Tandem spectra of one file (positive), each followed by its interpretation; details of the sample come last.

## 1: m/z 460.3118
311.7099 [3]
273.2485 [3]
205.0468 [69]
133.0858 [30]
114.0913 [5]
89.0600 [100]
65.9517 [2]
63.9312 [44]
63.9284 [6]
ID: Small ions: 133.0858 C6H13O3+, 89.0600 C4H9O2+. Possible markers: 133.0858 (polyethylene glycol unit), 89.0600 (polyethylene glycol unit). Elutes at 1.7 min.

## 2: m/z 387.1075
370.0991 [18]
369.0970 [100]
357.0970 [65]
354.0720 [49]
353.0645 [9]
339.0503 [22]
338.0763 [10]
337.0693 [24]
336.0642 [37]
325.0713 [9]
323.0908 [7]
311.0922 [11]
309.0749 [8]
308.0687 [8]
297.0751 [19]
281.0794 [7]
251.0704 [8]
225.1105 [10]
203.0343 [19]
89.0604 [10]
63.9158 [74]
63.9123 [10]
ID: Small ions: 89.0604 C4H9O2+. Elutes at 1.7 min.

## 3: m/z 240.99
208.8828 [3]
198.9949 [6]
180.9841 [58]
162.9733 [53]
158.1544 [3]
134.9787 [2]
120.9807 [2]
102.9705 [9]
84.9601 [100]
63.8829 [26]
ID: Reads as inorganic or metal-containing ion. Elutes at 1.7 min.

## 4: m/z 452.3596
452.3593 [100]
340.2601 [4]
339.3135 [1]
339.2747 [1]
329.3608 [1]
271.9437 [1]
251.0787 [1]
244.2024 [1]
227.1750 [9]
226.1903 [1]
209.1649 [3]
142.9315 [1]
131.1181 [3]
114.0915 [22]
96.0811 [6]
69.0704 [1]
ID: Small ions: 131.1181 C6H15N2O+, 114.0915 C6H12NO+, 96.0811 C6H10N+. Elutes at 1.7 min.

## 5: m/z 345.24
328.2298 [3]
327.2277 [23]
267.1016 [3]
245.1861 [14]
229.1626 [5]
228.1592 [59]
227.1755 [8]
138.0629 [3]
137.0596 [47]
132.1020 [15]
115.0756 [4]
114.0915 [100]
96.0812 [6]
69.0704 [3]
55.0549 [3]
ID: Small ions: 132.1020 C6H14NO2+, 114.0915 C6H12NO+, 96.0812 C6H10N+. Elutes at 1.7 min.

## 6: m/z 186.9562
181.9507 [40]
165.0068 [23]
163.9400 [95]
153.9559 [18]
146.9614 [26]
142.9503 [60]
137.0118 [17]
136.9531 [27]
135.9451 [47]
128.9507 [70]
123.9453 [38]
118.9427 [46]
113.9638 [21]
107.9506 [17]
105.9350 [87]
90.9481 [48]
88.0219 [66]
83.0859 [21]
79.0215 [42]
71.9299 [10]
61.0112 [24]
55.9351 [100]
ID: Reads as inorganic or metal-containing ion. Elutes at 1.7 min.

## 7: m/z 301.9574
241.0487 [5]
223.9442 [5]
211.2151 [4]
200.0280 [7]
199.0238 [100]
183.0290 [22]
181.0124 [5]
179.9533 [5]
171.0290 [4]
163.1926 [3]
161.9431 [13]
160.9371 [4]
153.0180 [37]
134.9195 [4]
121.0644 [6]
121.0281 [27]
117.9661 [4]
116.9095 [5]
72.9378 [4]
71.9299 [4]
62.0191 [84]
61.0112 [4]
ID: Reads as inorganic or metal-containing ion. This scan alone may not settle the call. Elutes at 1.7 min.

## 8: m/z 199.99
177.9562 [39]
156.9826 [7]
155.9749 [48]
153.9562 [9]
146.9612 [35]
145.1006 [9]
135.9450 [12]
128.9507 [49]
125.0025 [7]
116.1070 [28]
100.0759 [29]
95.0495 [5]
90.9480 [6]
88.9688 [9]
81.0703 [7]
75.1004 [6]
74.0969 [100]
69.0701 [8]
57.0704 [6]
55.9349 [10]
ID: Reads as inorganic or metal-containing ion. Elutes at 1.8 min.

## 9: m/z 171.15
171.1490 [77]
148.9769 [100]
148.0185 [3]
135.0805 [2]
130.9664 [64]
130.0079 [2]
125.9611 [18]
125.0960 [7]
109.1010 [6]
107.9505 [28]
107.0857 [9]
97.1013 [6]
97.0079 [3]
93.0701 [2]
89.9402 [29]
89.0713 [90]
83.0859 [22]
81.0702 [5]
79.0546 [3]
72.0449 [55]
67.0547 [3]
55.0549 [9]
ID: Small ions: 125.0960 C8H13O+, 109.1010 C8H13+, 97.1013 C7H13+, 89.0713 C3H9N2O+, 83.0859 C6H11+, 81.0702 C6H9+, 72.0449 C3H6NO+, 55.0549 C4H7+. Elutes at 1.8 min.

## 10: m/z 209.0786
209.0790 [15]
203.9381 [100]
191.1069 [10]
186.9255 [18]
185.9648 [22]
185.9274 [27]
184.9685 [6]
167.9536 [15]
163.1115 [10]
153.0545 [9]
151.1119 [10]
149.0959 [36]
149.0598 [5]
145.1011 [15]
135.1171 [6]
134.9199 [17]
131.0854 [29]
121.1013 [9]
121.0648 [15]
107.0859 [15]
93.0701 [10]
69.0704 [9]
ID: Small ions: 153.0545 C8H9O3+, 107.0859 C8H11+, 93.0701 C7H9+, 69.0704 C5H9+. Elutes at 1.8 min.

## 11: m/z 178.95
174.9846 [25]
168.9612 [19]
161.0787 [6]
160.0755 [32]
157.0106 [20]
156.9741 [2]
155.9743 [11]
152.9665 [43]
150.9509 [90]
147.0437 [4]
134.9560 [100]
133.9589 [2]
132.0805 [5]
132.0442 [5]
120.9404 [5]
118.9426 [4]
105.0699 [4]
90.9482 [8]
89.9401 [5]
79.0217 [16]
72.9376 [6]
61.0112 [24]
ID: Reads as inorganic or metal-containing ion. Elutes at 1.8 min.

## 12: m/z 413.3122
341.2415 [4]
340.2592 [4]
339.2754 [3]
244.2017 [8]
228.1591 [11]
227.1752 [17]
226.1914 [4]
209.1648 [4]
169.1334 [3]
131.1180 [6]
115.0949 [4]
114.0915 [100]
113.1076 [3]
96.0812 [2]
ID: Small ions: 131.1180 C6H15N2O+, 114.0915 C6H12NO+. Elutes at 1.8 min.

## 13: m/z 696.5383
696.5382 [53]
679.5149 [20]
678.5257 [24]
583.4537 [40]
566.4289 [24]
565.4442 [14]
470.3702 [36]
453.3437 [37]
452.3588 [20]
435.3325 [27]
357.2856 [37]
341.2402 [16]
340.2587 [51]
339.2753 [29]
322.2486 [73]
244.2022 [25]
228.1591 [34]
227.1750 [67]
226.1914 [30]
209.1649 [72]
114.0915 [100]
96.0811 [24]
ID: Small ions: 114.0915 C6H12NO+, 96.0811 C6H10N+. Elutes at 1.8 min.

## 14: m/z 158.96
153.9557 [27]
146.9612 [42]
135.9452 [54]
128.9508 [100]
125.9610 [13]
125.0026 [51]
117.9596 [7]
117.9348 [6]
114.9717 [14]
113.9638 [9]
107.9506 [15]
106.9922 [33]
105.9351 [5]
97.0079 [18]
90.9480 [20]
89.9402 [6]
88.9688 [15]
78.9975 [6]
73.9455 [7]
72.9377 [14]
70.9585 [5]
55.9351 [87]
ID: Reads as inorganic or metal-containing ion. Elutes at 1.8 min.

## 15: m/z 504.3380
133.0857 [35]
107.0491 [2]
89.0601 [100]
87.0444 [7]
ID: Small ions: 133.0857 C6H13O3+, 89.0601 C4H9O2+, 87.0444 C4H7O2+. Possible markers: 133.0857 (polyethylene glycol unit), 89.0601 (polyethylene glycol unit). Elutes at 1.8 min.

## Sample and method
Sample origin: Euphorbiaceae
Instrument: Q-Exactive Plus
Preparation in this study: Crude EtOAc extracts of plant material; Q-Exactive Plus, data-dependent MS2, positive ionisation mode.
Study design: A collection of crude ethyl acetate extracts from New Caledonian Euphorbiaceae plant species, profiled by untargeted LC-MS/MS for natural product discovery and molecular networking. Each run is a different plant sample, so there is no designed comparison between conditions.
Material: plant crude extract
Method: Q-Exactive Plus, ddMS2, positive mode
Setting: New Caledonia
Extract: ethyl acetate
Project: New Caledonian Euphorbiaceae part1
Keywords: euphorbiaceae, new-caledonia
Accession: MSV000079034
